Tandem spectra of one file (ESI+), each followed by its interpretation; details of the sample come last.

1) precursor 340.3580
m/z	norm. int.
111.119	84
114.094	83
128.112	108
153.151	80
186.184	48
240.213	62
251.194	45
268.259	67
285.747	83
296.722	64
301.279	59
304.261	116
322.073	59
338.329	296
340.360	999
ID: Tentative composition C22H46NO+. This scan alone may not settle the call. tR 9.0 min.

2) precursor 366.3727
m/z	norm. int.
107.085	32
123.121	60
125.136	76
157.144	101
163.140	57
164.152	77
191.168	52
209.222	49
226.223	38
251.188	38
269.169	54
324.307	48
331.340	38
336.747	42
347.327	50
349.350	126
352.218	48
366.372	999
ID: Tentative composition C24H48NO+. This scan alone may not settle the call. tR 9.0 min.

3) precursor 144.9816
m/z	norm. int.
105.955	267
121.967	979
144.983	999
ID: Tentative composition C5H2N2NaS+. This scan alone may not settle the call. tR 9.0 min.

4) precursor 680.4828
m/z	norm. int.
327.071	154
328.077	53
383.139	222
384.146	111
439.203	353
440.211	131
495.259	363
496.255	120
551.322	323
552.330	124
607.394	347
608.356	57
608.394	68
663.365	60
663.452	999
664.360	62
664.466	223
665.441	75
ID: Likely Tris(2,4-di-tert-butylphenyl)phosphate, CC(C)(C)c1ccc(OP(=O)(Oc2ccc(C(C)(C)C)cc2C(C)(C)C)Oc2ccc(C(C)(C)C)cc2C(C)(C)C)c(C(C)(C)C)c1 (C42H63O4P, [M+NH4]+). This scan alone may not settle the call. Estimated probability 0.70. tR 9.1 min.
Chance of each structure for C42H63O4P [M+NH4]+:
- 70% Tris(2,4-di-tert-butylphenyl)phosphate, CC(C)(C)c1ccc(OP(=O)(Oc2ccc(C(C)(C)C)cc2C(C)(C)C)Oc2ccc(C(C)(C)C)cc2C(C)(C)C)c(C(C)(C)C)c1
- 30% none of these

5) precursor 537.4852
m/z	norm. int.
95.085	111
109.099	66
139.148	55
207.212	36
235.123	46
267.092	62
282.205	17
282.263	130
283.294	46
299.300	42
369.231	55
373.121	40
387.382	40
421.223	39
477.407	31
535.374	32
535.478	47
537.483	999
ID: Tentative composition C34H65O4+. This ion alone may not settle the call. tR 9.1 min.

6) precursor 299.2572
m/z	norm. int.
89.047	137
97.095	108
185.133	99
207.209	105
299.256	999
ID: Tentative composition C18H35O3+. May be an in-source fragment. tR 9.1 min.

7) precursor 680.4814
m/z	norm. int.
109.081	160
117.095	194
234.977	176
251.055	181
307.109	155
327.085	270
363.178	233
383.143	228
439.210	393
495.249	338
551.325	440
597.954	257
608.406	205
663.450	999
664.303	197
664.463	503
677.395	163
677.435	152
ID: Tentative composition C42H67NO4P+. This scan alone may not settle the call. tR 9.1 min.

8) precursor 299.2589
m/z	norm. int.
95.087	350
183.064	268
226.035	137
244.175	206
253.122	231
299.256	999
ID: Tentative composition C18H35O3+. tR 9.1 min.

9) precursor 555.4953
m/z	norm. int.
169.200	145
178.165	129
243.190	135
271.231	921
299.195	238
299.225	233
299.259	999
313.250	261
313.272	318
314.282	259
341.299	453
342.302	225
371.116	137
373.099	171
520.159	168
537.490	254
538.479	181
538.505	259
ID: Fragments: 537.490 C34H65O4+, 313.272 C19H37O3+, 299.259 C18H35O3+. Tentative composition C34H67O5+. Much of the strong signal is not assigned to this ion. tR 9.1 min.

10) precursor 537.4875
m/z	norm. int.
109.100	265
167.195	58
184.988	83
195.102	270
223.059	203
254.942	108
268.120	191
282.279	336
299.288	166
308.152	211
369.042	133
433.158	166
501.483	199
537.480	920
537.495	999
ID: Tentative composition C34H65O4+. This ion alone may not settle the call. tR 9.2 min.

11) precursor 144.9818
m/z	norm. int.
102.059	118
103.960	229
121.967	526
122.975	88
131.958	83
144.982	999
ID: Tentative composition C5H2N2NaS+. This scan alone may not settle the call. tR 9.3 min.

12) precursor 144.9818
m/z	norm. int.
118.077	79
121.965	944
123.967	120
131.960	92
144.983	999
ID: Tentative composition C5H2N2NaS+. This scan alone may not settle the call. tR 9.3 min.

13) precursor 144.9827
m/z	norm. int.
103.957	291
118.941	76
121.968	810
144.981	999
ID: Tentative composition C5H2N2NaS+. Much of the strong signal is not assigned to this ion. tR 9.4 min.

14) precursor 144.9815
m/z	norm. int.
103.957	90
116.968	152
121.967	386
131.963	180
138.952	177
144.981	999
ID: Tentative composition C2H7ClO3P+. tR 9.6 min.

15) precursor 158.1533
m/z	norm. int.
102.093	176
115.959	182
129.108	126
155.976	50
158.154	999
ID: C9H20NO+; most likely C9H19NO as [M+H]+. No structure assigned. tR 9.6 min.

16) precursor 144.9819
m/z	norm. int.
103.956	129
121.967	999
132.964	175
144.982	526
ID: Reads as inorganic or metal-containing ion. Estimated probability 0.80. tR 9.8 min.

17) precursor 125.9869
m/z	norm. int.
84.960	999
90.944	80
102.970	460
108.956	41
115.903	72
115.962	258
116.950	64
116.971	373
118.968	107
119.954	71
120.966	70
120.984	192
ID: Reads as inorganic or metal-containing ion. Estimated probability 0.80. tR 10.0 min.

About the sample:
Organism or sample type: Staphylococcus hominis
Instrument: maXis
Run details: setting: healthy human skin isolate; material: bacterial culture supernatant extract; medium: Tryptic Soy Broth; extract: methanol
Dataset: Staphylococcus healthy skin isolates
